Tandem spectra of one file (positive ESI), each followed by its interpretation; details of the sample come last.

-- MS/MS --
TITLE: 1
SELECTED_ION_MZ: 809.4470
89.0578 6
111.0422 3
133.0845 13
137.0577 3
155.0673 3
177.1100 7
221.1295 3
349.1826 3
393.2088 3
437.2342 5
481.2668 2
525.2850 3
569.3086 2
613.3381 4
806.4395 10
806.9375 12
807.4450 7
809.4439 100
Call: Low-mass fragments fit 89.0578 C4H9O2+. Possible markers: 89.0578 (polyethylene glycol unit). Retention 278 s.

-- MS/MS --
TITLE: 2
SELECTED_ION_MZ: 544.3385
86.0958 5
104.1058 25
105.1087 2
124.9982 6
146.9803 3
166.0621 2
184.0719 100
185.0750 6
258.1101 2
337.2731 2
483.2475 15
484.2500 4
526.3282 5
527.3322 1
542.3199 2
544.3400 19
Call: Probably LPC 20:4, C28H50NO7P, as [M+H]+. (p = 0.73). Retention 408 s.
Peak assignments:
- 544.3400 C28H51NO7P+ precursor
- 526.3282 C28H49NO6P+ loss of H2O
- 124.9982 C2H6O4P+
- 104.1058 C5H14NO+
- 86.0958 C5H12N+

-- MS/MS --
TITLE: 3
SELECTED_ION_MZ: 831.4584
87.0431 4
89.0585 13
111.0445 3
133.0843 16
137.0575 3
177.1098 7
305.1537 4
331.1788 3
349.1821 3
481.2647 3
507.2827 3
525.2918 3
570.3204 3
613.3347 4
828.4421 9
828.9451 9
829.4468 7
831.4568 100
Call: Low-mass fragments fit 111.0445 C6H7O2+, 89.0585 C4H9O2+, 87.0431 C4H7O2+. Possible markers: 89.0585 (polyethylene glycol unit). Retention 280 s.

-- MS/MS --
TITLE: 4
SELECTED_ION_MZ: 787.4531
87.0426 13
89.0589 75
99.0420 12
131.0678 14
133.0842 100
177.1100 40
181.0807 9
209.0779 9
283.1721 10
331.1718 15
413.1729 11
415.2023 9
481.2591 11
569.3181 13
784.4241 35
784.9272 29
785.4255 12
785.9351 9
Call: Low-mass fragments fit 89.0589 C4H9O2+, 87.0426 C4H7O2+. Possible markers: 89.0589 (polyethylene glycol unit). Retention 278 s.

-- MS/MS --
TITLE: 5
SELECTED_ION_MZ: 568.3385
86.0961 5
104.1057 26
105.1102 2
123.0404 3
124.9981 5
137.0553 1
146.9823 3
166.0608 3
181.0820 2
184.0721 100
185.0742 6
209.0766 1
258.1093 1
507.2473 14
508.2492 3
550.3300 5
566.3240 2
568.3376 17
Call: Probably LPC 22:6, C30H50NO7P, as [M+H]+. (p = 0.86). Retention 409 s.
Peak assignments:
- 568.3376 C30H51NO7P+ precursor
- 550.3300 C30H49NO6P+ loss of H2O
- 124.9981 C2H6O4P+
- 104.1057 C5H14NO+
- 86.0961 C5H12N+

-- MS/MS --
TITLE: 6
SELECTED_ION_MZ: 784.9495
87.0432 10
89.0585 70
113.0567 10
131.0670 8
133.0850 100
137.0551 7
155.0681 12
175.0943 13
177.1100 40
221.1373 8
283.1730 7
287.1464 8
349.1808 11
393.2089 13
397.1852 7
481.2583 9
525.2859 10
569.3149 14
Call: Low-mass fragments fit 89.0585 C4H9O2+, 87.0432 C4H7O2+. Possible markers: 89.0585 (polyethylene glycol unit). Retention 277 s.

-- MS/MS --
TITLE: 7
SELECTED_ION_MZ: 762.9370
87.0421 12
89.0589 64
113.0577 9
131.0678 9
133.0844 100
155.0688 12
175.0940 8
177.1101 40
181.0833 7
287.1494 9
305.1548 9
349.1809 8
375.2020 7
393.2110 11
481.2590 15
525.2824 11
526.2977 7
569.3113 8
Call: Low-mass fragments fit 89.0589 C4H9O2+, 87.0421 C4H7O2+. Possible markers: 89.0589 (polyethylene glycol unit). Retention 275 s.

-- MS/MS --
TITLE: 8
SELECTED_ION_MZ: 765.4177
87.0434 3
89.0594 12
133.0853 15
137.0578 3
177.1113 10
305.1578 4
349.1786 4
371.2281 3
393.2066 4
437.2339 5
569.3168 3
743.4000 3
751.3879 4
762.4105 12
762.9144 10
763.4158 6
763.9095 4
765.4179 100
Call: Low-mass fragments fit 89.0594 C4H9O2+, 87.0434 C4H7O2+. Possible markers: 89.0594 (polyethylene glycol unit). Retention 272 s.

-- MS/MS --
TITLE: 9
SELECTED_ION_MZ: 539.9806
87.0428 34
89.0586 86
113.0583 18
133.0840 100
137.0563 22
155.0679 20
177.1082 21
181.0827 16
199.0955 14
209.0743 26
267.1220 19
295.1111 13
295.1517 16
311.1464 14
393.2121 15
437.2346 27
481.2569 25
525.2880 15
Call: Low-mass fragments fit 89.0586 C4H9O2+, 87.0428 C4H7O2+. Possible markers: 89.0586 (polyethylene glycol unit). Retention 279 s.

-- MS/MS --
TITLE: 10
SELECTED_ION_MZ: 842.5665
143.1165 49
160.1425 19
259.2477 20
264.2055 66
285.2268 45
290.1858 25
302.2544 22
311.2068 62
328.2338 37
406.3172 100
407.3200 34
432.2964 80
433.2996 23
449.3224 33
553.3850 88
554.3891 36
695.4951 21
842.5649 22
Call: Low-mass fragments fit 160.1425 C7H18N3O+. Retention 417 s.

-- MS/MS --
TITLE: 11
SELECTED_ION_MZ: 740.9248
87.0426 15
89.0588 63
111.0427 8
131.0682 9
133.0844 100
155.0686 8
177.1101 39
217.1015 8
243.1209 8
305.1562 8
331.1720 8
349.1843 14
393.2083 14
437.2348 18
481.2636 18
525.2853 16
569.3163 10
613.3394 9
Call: Low-mass fragments fit 89.0588 C4H9O2+, 87.0426 C4H7O2+. Possible markers: 89.0588 (polyethylene glycol unit). Retention 273 s.

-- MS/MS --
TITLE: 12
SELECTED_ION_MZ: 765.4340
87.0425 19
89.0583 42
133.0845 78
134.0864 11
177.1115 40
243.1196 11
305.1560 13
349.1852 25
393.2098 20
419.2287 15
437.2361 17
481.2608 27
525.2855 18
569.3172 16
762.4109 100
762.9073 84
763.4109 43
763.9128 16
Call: Low-mass fragments fit 89.0583 C4H9O2+, 87.0425 C4H7O2+. Possible markers: 89.0583 (polyethylene glycol unit). Retention 274 s.

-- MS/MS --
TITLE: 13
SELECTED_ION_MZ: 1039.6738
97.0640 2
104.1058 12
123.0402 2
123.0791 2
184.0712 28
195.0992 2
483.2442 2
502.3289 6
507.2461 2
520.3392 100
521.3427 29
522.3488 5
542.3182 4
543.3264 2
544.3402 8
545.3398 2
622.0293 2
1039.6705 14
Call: Ion formula probably C52H101N2O14P2+. Some main peaks are unassigned, so the spectrum may be mixed. Retention 409 s.

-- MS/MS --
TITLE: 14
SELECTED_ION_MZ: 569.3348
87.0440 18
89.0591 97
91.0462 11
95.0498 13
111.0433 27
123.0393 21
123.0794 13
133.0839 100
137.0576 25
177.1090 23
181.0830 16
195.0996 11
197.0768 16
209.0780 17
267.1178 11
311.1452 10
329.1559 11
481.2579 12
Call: Ion formula probably C30H49O10+. A better scan would help confirm this. (p = 0.75). Retention 282 s.
Peak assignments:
- 481.2579 C29H37O6+ loss of CH12O4
- 329.1559 C16H25O7+
- 311.1452 C16H23O6+
- 267.1178 C14H19O5+
- 177.1090 C8H17O4+
- 133.0839 C6H13O3+
- 111.0433 C6H7O2+
- 95.0498 C6H7O+
- 89.0591 C4H9O2+
- 87.0440 C4H7O2+

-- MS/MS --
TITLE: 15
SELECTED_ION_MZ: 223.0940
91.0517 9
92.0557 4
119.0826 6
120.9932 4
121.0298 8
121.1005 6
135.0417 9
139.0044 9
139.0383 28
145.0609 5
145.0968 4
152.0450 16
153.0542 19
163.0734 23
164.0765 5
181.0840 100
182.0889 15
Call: The ion is C12H15O4+. (p = 1.00). Retention 309 s.
Peak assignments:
- 163.0734 C10H11O2+ loss of C2H4O2
- 153.0542 C8H9O3+ loss of C4H6O
- 139.0383 C7H7O3+ loss of C5H8O
- 135.0417 C8H7O2+ loss of C4H8O2
- 121.1005 C9H13+ loss of C3H2O4
- 119.0826 C9H11+ loss of C3H4O4
- 91.0517 C7H7+ loss of C5H8O4
Chance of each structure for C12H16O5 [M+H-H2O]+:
- CMPF, CCCc1oc(CCC(=O)O)c(C(=O)O)c1C (30%)
- none of these (70%)

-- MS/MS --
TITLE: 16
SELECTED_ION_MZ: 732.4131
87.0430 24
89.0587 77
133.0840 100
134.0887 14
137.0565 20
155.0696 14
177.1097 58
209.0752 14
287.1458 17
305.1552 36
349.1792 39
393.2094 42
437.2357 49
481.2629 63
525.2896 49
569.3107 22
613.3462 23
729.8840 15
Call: Low-mass fragments fit 89.0587 C4H9O2+, 87.0430 C4H7O2+. Possible markers: 89.0587 (polyethylene glycol unit). Retention 273 s.

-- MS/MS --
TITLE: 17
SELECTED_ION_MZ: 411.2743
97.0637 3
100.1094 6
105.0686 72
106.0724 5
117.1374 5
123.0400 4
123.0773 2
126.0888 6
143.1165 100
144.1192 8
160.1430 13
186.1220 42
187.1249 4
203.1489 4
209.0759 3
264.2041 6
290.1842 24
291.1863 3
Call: Likely CC(NC(=O)NCCCCCCNC(=O)NC(C)c1ccccc1)c1ccccc1 (C24H34N4O2, [M+H]+). (p = 0.78). Retention 347 s.
Peak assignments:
- 290.1842 C16H24N3O2+ (*C(=O)NCCCCCCNC(=O)NC(C)c1ccccc1)
- 264.2041 C15H26N3O+ (*NCCCCCCNC(=O)NC(C)c1ccccc1)
- 203.1489 C8H19N4O2+
- 186.1220 C8H16N3O2+
- 160.1430 C7H18N3O+
- 143.1165 C7H15N2O+
- 117.1374 C6H17N2+
- 105.0686 C8H9+ (*C(C)c1ccccc1)
- 100.1094 C6H14N+
Chance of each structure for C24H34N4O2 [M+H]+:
- CC(NC(=O)NCCCCCCNC(=O)NC(C)c1ccccc1)c1ccccc1 (78%)
- none of these (22%)

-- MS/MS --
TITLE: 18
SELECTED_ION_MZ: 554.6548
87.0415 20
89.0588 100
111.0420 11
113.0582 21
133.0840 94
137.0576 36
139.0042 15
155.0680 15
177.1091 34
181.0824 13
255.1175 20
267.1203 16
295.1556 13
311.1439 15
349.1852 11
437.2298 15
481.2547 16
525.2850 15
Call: Low-mass fragments fit 89.0588 C4H9O2+, 87.0415 C4H7O2+. Possible markers: 89.0588 (polyethylene glycol unit). Retention 280 s.

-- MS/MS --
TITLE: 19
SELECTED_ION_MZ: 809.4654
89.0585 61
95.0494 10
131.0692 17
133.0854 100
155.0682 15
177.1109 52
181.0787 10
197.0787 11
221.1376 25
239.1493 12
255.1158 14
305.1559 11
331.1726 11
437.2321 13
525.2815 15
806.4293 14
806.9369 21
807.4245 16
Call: Low-mass fragments fit 89.0585 C4H9O2+. Possible markers: 89.0585 (polyethylene glycol unit). Retention 280 s.

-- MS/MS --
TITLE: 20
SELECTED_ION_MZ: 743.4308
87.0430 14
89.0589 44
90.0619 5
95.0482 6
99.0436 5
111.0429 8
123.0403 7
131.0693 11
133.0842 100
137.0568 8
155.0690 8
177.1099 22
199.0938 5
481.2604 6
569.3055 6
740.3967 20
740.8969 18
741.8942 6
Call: Low-mass fragments fit 89.0589 C4H9O2+, 87.0430 C4H7O2+. Possible markers: 89.0589 (polyethylene glycol unit). Retention 274 s.

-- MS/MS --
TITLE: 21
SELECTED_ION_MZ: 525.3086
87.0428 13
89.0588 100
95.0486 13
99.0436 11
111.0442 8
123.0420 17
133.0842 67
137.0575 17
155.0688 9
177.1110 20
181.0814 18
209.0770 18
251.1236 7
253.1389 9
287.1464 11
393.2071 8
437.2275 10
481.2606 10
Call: Low-mass fragments fit 89.0588 C4H9O2+, 87.0428 C4H7O2+. Possible markers: 89.0588 (polyethylene glycol unit). Retention 277 s.

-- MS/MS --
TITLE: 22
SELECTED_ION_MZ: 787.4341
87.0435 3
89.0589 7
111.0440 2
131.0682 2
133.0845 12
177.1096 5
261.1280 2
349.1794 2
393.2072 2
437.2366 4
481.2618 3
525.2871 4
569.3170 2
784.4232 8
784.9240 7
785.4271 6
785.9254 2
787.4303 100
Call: Low-mass fragments fit 89.0589 C4H9O2+, 87.0435 C4H7O2+. Possible markers: 89.0589 (polyethylene glycol unit). Retention 276 s.

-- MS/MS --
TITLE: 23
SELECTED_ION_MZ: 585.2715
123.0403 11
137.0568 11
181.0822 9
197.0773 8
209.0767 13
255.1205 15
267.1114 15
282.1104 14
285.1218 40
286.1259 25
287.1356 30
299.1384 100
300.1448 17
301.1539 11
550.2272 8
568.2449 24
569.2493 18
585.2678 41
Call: Ion formula probably C33H37N4O6+. (p = 0.66). Retention 320 s.
Peak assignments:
- 585.2678 C33H37N4O6+ precursor
- 568.2449 C33H34N3O6+ loss of NH3
- 550.2272 C33H32N3O5+ loss of H2O + NH3
- 300.1448 C20H18N3+
- 287.1356 C16H19N2O3+
- 286.1259 C13H20NO6+
- 282.1104 C17H16NO3+

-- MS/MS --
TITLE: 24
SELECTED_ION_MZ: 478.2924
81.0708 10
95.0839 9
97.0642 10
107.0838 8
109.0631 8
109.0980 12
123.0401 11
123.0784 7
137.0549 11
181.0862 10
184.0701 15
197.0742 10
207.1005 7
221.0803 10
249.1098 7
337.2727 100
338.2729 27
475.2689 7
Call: Ion formula probably C23H45NO7P+. (p = 0.87). Retention 399 s.
Peak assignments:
- 337.2727 C21H37O3+ loss of C2H8NO4P
- 249.1098 C14H17O4+
- 221.0803 C12H13O4+
- 207.1005 C12H15O3+
- 184.0701 C5H15NO4P+
- 109.0631 C7H9O+
- 107.0838 C8H11+
- 97.0642 C6H9O+
- 95.0839 C7H11+
- 81.0708 C6H9+

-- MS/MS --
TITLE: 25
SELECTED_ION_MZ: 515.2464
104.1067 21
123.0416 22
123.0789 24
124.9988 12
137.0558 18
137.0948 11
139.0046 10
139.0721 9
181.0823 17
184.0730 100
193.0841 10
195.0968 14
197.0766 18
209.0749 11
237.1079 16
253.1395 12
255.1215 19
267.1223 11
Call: Low-mass fragments fit 104.1067 C5H14NO+. Possible markers: 104.1067 (choline). Retention 392 s.

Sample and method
Species named by the depositors: Homo sapiens
Mass spectrometer: maXis
Method: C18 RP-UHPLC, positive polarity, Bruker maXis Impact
Extract: ethanol
Study: CIAO C18-LC-MS/MS Positive Polarity
Tags: fecal, plasma, food
